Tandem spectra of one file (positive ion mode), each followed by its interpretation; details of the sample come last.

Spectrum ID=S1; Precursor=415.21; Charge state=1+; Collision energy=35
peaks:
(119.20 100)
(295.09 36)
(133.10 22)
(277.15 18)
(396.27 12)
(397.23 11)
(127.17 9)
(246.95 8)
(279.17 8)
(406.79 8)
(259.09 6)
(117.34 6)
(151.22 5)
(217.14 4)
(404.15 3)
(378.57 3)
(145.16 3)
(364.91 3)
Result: Tentative composition C24H31O6+. This spectrum alone may not be enough to confirm it. RT 40.3 min.

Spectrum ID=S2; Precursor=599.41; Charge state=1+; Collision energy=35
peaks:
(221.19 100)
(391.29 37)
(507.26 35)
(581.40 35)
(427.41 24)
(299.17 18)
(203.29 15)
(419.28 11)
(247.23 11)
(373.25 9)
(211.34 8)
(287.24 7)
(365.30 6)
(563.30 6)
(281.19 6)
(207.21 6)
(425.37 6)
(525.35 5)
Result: Tentative composition C40H55O4+. This spectrum alone may not be enough to confirm it. RT 39.6 min.

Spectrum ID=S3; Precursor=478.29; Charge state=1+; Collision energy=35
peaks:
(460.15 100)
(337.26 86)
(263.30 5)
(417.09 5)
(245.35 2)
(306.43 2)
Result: Tentative composition C23H45NO7P+. This spectrum alone may not be enough to confirm it. RT 39.8 min.

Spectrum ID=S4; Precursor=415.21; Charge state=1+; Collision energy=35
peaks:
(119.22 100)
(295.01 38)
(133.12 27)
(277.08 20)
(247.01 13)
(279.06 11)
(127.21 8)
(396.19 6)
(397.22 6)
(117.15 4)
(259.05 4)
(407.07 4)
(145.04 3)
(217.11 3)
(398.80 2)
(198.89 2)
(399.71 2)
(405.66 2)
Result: Tentative composition C24H31O6+. This spectrum alone may not be enough to confirm it. RT 40.2 min.

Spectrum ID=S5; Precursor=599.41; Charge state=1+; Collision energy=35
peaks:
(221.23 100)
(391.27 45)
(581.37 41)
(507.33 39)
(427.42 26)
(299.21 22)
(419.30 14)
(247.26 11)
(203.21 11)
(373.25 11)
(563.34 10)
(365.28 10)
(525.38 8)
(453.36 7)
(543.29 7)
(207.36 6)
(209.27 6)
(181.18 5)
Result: Tentative composition C40H55O4+. This spectrum alone may not be enough to confirm it. RT 39.7 min.

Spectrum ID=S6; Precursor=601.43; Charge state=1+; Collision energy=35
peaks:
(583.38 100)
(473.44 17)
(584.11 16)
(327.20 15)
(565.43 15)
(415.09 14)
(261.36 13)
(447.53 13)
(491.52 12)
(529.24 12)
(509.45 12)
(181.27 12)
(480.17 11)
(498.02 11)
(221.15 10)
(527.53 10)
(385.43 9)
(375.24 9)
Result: Tentative composition C40H57O4+. This spectrum alone may not be enough to confirm it. RT 45.7 min.

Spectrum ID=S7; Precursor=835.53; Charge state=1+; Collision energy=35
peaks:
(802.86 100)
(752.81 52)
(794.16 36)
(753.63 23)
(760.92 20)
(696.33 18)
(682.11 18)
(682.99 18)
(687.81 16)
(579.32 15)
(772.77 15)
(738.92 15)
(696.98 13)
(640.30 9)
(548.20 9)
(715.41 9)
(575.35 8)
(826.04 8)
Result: Tentative composition C48H76NaO10+. This spectrum alone may not be enough to confirm it. RT 44.2 min.

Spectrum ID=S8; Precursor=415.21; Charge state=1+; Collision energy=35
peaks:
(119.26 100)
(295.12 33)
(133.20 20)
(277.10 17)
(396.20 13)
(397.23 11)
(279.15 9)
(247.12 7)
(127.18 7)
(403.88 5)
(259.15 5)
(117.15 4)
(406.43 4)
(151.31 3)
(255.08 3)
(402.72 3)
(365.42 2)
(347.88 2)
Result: Tentative composition C24H31O6+. This spectrum alone may not be enough to confirm it. RT 40.2 min.

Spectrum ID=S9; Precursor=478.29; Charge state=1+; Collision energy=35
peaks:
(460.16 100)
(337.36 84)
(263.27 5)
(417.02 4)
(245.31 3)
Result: Tentative composition C23H45NO7P+. This spectrum alone may not be enough to confirm it. RT 39.9 min.

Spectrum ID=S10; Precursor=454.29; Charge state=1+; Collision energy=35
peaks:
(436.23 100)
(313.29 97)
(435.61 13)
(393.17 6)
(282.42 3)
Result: Tentative composition C21H45NO7P+. This spectrum alone may not be enough to confirm it. RT 41.8 min.

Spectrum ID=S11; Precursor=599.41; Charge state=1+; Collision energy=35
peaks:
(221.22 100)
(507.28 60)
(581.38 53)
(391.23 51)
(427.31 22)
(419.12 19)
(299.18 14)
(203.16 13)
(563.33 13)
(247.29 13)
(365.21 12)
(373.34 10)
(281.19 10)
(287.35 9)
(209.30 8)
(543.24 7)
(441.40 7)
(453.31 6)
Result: Tentative composition C40H55O4+. This spectrum alone may not be enough to confirm it. RT 39.7 min.

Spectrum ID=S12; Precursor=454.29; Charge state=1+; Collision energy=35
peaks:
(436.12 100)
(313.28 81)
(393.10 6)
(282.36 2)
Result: Tentative composition C21H45NO7P+. This spectrum alone may not be enough to confirm it. RT 41.7 min.

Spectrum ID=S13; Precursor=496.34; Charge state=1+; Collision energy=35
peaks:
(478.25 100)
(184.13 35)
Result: Tentative composition C24H51NO7P+. This spectrum alone may not be enough to confirm it. RT 43.7 min.

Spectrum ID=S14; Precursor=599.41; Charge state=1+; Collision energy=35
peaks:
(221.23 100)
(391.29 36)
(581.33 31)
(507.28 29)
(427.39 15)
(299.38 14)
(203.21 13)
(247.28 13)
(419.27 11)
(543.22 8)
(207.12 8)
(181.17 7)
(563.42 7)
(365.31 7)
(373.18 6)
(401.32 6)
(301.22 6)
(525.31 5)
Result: Tentative composition C40H55O4+. This spectrum alone may not be enough to confirm it. RT 39.5 min.

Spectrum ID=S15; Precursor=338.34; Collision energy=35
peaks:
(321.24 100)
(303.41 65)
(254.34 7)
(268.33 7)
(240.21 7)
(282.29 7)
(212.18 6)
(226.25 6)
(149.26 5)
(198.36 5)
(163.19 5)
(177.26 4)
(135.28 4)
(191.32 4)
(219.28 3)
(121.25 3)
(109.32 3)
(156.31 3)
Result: Tentative composition C22H44NO+. This spectrum alone may not be enough to confirm it. RT 42.0 min.

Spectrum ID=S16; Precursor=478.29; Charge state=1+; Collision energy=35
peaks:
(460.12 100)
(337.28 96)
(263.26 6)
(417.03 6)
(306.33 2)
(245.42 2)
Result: Tentative composition C23H45NO7P+. This spectrum alone may not be enough to confirm it. RT 39.8 min.

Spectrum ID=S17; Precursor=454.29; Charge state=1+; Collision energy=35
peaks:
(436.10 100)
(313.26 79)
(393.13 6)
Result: Tentative composition C21H45NO7P+. This spectrum alone may not be enough to confirm it. RT 41.7 min.

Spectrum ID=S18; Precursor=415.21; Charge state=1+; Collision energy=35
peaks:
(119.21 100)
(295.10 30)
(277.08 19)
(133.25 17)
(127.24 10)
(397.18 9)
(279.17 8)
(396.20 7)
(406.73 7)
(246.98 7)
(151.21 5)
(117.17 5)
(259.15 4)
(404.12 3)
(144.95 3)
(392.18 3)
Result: Tentative composition C24H31O6+. This spectrum alone may not be enough to confirm it. RT 40.3 min.

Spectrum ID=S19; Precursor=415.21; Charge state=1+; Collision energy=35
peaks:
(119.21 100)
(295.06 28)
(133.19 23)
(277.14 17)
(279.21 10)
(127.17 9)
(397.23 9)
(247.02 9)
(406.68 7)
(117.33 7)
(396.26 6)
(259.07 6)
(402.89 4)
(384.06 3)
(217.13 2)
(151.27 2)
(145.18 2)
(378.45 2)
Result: Tentative composition C24H31O6+. This spectrum alone may not be enough to confirm it. RT 40.2 min.

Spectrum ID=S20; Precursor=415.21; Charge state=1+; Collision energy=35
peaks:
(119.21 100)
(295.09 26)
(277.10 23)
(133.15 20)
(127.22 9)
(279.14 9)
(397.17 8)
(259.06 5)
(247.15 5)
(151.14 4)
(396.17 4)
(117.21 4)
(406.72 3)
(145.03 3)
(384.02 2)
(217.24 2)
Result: Tentative composition C24H31O6+. This spectrum alone may not be enough to confirm it. RT 40.3 min.

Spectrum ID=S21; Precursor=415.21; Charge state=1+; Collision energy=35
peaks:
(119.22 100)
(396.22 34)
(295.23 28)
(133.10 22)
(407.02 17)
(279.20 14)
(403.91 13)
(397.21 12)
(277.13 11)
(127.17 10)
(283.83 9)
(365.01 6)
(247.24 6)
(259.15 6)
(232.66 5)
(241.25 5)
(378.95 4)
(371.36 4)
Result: Tentative composition C24H31O6+. This spectrum alone may not be enough to confirm it. RT 40.4 min.

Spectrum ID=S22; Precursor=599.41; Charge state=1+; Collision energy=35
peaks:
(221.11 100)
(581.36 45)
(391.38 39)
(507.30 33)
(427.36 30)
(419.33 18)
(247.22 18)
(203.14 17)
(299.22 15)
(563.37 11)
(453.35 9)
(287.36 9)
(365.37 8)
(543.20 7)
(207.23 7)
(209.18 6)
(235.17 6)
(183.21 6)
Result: Tentative composition C40H55O4+. This spectrum alone may not be enough to confirm it. RT 39.7 min.

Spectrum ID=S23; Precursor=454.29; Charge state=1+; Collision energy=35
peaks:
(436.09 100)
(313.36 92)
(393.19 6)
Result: Tentative composition C21H45NO7P+. This spectrum alone may not be enough to confirm it. RT 41.9 min.

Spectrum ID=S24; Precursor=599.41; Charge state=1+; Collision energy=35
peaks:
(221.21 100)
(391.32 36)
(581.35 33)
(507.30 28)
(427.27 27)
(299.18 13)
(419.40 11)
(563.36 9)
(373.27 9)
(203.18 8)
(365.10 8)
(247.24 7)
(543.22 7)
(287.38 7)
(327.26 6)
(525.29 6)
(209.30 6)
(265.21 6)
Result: Tentative composition C40H55O4+. This spectrum alone may not be enough to confirm it. RT 39.6 min.

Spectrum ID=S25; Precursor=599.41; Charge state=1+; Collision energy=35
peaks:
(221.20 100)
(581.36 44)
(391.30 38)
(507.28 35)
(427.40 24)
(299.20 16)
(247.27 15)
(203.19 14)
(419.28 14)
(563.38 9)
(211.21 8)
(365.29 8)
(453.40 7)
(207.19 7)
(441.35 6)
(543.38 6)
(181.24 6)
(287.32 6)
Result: Tentative composition C40H55O4+. This spectrum alone may not be enough to confirm it. RT 39.6 min.

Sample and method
Study organism: Spinacia oleracea
Mass spectrometer: LTQ-FT (Thermo Fisher Scientific)
Sample: organism: Spinacia oleracea; cultivar: Nihon; tissue: leaf
Project: Comparison of leaf metabolites among spinach varieties
